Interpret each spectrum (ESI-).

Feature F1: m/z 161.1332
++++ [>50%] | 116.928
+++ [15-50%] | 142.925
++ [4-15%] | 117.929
Ion formula probably C12H17-. Much of the strong signal is not assigned to this ion.

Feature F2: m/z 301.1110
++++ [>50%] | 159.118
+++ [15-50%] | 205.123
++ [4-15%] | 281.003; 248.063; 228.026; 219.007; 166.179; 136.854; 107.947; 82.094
Candidate ion formulas, none certain: C14H21O5S- (score 0.10, explains 41%). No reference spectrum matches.

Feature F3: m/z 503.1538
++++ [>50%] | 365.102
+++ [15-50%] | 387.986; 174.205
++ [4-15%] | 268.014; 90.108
Candidate ion formulas, none certain: C18H32O14P- (score 0.12, explains 55%). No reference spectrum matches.

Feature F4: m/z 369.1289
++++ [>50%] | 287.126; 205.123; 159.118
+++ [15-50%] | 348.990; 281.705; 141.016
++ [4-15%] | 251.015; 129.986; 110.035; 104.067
No confident formula. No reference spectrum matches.

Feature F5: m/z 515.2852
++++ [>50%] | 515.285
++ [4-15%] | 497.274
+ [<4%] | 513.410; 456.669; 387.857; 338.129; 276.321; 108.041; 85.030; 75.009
Mass differences fit H2O to 497.274. No confident formula. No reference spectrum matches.

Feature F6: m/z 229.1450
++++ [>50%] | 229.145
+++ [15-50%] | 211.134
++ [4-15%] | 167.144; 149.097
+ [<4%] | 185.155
Tentatively Dodecanedioic acid, O=C(O)CCCCCCCCCCC(=O)O or a related isomer (C12H22O4, [M-H]-).
Chance of each structure for C12H22O4 [M-H]-: Dodecanedioic acid, O=C(O)CCCCCCCCCCC(=O)O (0.55); something else (0.45)
Peak assignments: 149.097 = C10H13O-; 167.144 = C11H19O-; 185.155 = C11H21O2-; 211.134 = C12H19O3-; 229.145 = C12H21O4- precursor

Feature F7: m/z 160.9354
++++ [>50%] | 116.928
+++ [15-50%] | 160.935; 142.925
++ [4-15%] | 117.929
Reads as inorganic or metal-containing ion.

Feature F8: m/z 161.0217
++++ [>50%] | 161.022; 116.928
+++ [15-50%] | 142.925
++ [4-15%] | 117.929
Reads as inorganic or metal-containing ion.

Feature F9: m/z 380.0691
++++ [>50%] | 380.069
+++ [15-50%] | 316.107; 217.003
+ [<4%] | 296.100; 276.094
[M-H]- of C17H14F3N3O2S, probably celecoxib, Cc1ccc(-c2cc(C(F)(F)F)nn2-c2ccc(S(N)(=O)=O)cc2)cc1.
Chance of each structure for C17H14F3N3O2S [M-H]-: celecoxib, Cc1ccc(-c2cc(C(F)(F)F)nn2-c2ccc(S(N)(=O)=O)cc2)cc1 (0.71); Cc1cccc(-c2cc(C(F)(F)F)nn2-c2ccc(S(N)(=O)=O)cc2)c1 (0.08); something else (0.21)
Peak assignments: 316.107 = C17H13F3N3-; 380.069 = C17H13F3N3O2S- precursor

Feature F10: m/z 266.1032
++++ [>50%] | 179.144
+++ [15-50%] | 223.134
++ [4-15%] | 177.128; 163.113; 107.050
No confident formula. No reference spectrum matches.

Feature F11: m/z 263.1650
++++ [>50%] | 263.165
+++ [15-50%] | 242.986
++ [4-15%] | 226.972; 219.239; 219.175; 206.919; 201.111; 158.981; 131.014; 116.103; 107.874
Ion formula probably C16H23O3-.

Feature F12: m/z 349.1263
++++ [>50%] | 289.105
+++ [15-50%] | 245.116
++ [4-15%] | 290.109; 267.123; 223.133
Mass differences fit C2H4O2 to 289.105. No confident formula. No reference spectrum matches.

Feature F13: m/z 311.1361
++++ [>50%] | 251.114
Mass differences fit C2H4O2 to 251.114. Candidate ion formulas, none certain: C13H19N4O5- (score 0.25, explains 81%). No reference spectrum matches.

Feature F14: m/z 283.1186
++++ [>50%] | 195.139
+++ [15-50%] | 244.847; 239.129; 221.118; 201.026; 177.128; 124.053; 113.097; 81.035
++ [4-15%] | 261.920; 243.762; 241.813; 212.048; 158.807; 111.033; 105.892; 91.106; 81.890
Ion formula probably C14H19O6-.
Peak assignments: 81.035 = C5H5O-; 113.097 = C7H13O-; 124.053 = C7H8O2-•; 177.128 = C12H17O-; 195.139 = C12H19O2-; 221.118 = C13H17O3-; 239.129 = C13H19O4-

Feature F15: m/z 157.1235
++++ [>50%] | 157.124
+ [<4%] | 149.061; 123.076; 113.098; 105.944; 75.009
C9H17O2-; most likely C9H18O2 as [M-H]-. No structure assigned.

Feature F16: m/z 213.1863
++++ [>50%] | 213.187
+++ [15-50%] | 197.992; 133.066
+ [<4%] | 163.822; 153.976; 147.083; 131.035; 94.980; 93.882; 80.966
Ion formula probably C13H25O2-.

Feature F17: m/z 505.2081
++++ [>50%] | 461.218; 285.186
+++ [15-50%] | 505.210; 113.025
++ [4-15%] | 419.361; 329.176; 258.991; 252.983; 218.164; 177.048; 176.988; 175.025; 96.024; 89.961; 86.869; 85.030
Ion formula probably C26H33O10-.
Peak assignments: 85.030 = C4H5O2-; 113.025 = C5H5O3-; 175.025 = C6H7O6-; 176.988 = CH5O10-; 285.186 = C19H25O2-; 329.176 = C20H25O4-; 461.218 = C25H33O8-; 505.210 = C26H33O10- precursor

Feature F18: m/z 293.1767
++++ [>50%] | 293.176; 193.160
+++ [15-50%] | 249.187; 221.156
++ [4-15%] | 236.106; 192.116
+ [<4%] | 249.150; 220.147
C17H25O4-; most likely C17H26O4 as [M-H]-. No structure assigned.
Peak assignments: 193.160 = C13H21O-; 221.156 = C14H21O2-; 236.106 = C13H16O4-•; 249.150 = C15H21O3-; 249.187 = C16H25O2-; 293.176 = C17H25O4- precursor

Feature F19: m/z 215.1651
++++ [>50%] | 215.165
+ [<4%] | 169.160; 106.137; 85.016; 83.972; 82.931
Composition C12H23O3-; not identified further.

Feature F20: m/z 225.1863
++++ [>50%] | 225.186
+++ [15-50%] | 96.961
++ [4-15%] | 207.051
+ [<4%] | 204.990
Ion formula probably C14H25O2-.

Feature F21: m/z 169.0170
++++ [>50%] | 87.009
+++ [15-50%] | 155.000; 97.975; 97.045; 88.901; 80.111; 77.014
Candidate ion formulas, none certain: C4H9O5S- (score 0.16, explains 26%). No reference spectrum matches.

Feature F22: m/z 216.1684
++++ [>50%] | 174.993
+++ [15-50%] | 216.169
Composition C12H23O3-; not identified further. The selected precursor is its M+1 isotope peak.
